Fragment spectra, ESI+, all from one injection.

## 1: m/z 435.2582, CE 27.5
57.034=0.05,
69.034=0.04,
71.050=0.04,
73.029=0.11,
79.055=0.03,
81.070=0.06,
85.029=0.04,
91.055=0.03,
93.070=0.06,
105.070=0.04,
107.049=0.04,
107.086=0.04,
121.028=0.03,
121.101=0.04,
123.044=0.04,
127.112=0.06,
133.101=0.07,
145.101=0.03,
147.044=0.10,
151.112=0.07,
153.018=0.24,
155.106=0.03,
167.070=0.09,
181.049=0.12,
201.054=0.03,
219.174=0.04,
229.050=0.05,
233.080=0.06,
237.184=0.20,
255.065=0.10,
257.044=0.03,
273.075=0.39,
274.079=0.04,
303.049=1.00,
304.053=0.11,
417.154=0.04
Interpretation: Fragments with one fitting formula: 151.112 C10H15O+, 133.101 C10H13+, 73.029 C3H5O2+. No formula scored well. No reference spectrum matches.

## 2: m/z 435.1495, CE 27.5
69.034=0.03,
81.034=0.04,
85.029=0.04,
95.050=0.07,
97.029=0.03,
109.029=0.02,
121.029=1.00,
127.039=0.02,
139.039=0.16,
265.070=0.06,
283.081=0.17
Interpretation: Assigned ions: 283.081 C13H15O7+, 139.039 C7H7O3+, 121.029 C7H5O2+, 95.050 C6H7O+, 85.029 C4H5O2+, 81.034 C5H5O+. Tentatively O=C(OCC1OC(OCC(O)C(O)C(O)CO)C(O)C(O)C1O)c1ccc(O)cc1 or a related isomer (C18H26O12, [M+H]+). Confidence 0.50.
Ranked candidates for C18H26O12 [M+H]+: O=C(OCC1OC(OCC(O)C(O)C(O)CO)C(O)C(O)C1O)c1ccc(O)cc1 (13%); something else (87%)

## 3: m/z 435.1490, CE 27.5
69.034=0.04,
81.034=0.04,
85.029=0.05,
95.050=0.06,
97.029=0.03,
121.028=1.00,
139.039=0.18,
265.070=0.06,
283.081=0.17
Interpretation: Main product ions: 283.081 C13H15O7+, 139.039 C7H7O3+, 121.028 C7H5O2+, 95.050 C6H7O+, 85.029 C4H5O2+, 81.034 C5H5O+. Tentatively O=C(OCC1OC(OCC(O)C(O)C(O)CO)C(O)C(O)C1O)c1ccc(O)cc1 or a related isomer (C18H26O12, [M+H]+). Confidence 0.50.
Ranked candidates for C18H26O12 [M+H]+: O=C(OCC1OC(OCC(O)C(O)C(O)CO)C(O)C(O)C1O)c1ccc(O)cc1 (13%); something else (87%)
